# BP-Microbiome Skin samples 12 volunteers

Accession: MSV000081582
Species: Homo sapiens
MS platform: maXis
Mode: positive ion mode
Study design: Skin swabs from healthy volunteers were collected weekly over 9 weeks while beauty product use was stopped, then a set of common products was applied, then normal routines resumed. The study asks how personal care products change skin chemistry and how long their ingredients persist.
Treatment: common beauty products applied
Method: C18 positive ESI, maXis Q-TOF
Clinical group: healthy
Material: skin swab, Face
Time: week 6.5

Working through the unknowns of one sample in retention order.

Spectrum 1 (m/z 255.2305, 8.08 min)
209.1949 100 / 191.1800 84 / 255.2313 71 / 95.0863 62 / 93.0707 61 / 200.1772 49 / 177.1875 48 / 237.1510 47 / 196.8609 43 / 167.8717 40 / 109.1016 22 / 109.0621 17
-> Composition C16H31O2+; not identified further. This scan alone may not settle the call.

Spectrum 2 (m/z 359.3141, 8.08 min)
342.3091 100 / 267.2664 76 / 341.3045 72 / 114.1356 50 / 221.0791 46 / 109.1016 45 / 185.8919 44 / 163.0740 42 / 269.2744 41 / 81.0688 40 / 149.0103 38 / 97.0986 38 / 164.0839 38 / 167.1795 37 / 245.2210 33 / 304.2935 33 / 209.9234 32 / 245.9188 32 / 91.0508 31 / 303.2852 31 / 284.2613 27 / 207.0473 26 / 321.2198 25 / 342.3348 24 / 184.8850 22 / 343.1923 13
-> Composition C21H43O4+; not identified further. This scan alone may not settle the call. Much of the strong signal is not assigned to this ion.

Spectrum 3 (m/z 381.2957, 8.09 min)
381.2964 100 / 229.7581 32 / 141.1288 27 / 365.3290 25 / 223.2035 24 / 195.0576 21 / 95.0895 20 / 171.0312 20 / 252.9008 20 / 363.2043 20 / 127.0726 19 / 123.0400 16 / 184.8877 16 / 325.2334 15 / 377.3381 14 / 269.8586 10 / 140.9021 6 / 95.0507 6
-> Composition C21H42NaO4+; not identified further. This ion alone may not settle the call.

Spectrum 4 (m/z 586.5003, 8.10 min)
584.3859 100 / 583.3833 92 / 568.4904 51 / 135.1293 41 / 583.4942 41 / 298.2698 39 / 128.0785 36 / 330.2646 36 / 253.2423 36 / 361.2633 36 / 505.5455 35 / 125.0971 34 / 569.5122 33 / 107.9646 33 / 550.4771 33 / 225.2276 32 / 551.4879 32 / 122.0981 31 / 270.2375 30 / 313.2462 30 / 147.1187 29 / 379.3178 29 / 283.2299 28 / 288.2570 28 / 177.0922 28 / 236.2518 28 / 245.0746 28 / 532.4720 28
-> Best ion formula, uncertain: C34H68NO6+. This scan alone may not settle the call. Much of the strong signal is not assigned to this ion.

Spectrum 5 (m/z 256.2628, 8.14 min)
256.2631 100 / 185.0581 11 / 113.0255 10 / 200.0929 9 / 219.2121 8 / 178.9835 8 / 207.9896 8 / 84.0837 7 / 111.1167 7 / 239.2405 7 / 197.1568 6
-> Best ion formula, uncertain: C16H34NO+. This scan alone may not settle the call.

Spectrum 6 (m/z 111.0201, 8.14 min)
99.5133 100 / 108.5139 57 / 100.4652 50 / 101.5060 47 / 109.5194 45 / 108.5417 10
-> Best ion formula, uncertain: C2H8O3P+. This scan alone may not settle the call. Much of the strong signal is not assigned to this ion.

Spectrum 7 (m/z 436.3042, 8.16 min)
149.0600 100 C9H9O2+ / 253.2165 47 C16H29O2+ (loss of C9H13NO3) / 254.2152 25 / 419.2768 19 C25H39O5+ (loss of NH3) / 105.0349 13 / 391.3362 13 / 150.0654 12 / 157.1260 11 / 107.0866 10 C8H11+ / 155.1116 10 / 147.1188 9 / 148.9910 9 / 211.1123 9 C15H15O+ / 149.0323 8 / 185.1546 8 C11H21O2+ / 151.1126 8 C10H15O+ / 320.8568 8 / 120.8887 7 / 121.1056 7 / 133.8959 7 / 289.9473 7 / 95.0837 7 / 191.1815 7 / 209.1880 7 C14H25O+ / 123.1151 7 / 169.0484 7 C8H9O4+ / 254.2654 7 / 81.9933 7 C3NO2+
-> Best ion formula, uncertain: C25H42NO5+. This scan alone may not settle the call. Confidence 0.71.

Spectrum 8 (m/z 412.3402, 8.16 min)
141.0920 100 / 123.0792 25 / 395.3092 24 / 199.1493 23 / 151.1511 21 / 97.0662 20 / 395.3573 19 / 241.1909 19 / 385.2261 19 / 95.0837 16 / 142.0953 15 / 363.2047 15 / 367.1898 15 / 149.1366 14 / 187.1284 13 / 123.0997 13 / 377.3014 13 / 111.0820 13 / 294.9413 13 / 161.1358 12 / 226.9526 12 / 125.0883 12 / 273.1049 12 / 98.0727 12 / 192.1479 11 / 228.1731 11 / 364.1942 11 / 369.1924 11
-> Best ion formula, uncertain: C24H46NO4+. This scan alone may not settle the call. Much of the strong signal is not assigned to this ion.

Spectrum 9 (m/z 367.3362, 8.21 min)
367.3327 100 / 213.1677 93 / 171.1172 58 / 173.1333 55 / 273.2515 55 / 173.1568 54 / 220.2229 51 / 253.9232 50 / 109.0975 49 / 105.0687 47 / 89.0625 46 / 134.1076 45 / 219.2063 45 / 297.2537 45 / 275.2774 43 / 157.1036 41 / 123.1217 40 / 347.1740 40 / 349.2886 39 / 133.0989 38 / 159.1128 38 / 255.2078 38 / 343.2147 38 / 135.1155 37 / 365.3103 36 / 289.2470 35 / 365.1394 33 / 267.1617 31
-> Best ion formula, uncertain: C27H43+. This scan alone may not settle the call. Much of the strong signal is not assigned to this ion.

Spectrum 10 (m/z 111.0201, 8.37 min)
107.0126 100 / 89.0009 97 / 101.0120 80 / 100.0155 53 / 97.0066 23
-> Best ion formula, uncertain: C2H8O3P+. This scan alone may not settle the call. Much of the strong signal is not assigned to this ion.

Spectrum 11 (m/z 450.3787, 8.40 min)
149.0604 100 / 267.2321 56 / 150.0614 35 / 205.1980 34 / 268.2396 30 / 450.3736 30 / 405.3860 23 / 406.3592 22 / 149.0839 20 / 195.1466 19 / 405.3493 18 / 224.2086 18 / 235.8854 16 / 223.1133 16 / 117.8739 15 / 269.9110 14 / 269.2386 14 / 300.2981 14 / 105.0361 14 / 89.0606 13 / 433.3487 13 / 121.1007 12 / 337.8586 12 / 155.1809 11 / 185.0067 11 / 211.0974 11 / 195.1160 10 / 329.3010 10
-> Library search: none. No formula scored well. Neutral losses: NH3 to 433.3487. By mass alone: 89.0606 C4H9O2+.

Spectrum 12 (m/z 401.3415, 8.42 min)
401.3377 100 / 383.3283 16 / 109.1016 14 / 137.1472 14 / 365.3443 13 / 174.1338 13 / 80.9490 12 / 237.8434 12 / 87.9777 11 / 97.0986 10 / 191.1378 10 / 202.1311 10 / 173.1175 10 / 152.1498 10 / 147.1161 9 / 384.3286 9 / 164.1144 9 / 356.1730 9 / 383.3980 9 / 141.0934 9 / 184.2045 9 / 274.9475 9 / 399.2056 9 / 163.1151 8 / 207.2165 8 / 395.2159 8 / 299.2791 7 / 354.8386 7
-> Composition C27H45O2+; not identified further.

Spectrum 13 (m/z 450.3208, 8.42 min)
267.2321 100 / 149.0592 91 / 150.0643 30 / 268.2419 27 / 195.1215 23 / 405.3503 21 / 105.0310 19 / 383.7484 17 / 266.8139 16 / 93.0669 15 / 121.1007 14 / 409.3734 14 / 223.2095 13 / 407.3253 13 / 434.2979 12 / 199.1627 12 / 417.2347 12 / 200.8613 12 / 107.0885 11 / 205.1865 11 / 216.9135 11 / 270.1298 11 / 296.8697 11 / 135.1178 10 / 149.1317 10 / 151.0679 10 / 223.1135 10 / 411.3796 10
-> Best ion formula, uncertain: C26H44NO5+. Much of the strong signal is not assigned to this ion.

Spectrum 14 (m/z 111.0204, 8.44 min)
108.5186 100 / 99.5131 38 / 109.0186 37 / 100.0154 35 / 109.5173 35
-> Best ion formula, uncertain: C2H8O3P+. This scan alone may not settle the call. Much of the strong signal is not assigned to this ion.

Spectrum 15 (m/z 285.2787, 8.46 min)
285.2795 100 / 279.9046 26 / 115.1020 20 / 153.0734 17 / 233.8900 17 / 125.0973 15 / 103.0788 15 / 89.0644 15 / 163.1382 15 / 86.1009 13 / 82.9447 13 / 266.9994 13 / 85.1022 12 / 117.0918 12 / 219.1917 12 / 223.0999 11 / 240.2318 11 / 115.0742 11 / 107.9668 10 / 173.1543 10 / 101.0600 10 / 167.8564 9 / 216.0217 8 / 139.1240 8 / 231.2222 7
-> Best ion formula, uncertain: C18H37O2+. This scan alone may not settle the call. Much of the strong signal is not assigned to this ion.

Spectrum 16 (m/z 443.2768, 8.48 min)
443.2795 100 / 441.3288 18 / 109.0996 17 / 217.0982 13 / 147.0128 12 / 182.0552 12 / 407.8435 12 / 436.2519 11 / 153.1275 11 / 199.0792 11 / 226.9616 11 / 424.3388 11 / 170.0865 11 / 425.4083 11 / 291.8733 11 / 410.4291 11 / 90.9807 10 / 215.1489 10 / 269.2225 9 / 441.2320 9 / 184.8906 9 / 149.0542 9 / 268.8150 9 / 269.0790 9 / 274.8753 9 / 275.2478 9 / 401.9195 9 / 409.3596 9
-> Best ion formula, uncertain: C25H40NaO5+. This ion alone may not settle the call.

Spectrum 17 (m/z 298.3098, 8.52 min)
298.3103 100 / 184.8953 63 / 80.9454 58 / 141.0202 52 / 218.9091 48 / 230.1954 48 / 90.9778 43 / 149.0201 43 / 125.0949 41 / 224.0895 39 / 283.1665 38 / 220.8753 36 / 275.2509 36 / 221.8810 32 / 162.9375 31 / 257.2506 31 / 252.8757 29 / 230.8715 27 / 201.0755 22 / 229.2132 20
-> Best ion formula, uncertain: C19H40NO+. This scan alone may not settle the call. Much of the strong signal is not assigned to this ion.

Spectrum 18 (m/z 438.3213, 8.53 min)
255.2322 100 C16H31O2+ (loss of C9H13NO3) / 149.0599 96 C9H9O2+ / 256.2360 22 / 105.0343 14 C7H5O+ / 150.0634 14 / 257.2421 5 / 97.0987 5 / 123.1196 5 / 211.2067 4 / 154.9261 4 / 141.9923 4 / 130.0027 3 / 149.0154 3 / 211.1016 3 / 195.1412 3 / 133.0875 3 / 199.9441 3 / 255.2754 3 / 258.0070 3 / 391.3349 3 / 239.1515 3 / 218.9181 2 / 251.0047 2 / 421.2892 2
-> Best ion formula, uncertain: C25H44NO5+. This scan alone may not settle the call. Confidence 0.72.

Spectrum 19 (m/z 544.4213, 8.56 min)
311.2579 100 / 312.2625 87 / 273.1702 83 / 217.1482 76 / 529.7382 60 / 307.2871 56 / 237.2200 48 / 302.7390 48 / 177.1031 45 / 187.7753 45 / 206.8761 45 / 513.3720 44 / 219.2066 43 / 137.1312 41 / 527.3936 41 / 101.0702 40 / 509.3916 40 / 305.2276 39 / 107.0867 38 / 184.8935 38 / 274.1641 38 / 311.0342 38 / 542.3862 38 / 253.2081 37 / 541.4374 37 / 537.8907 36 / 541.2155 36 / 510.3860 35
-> Best ion formula, uncertain: C30H58NO7+. This scan alone may not settle the call. Much of the strong signal is not assigned to this ion.
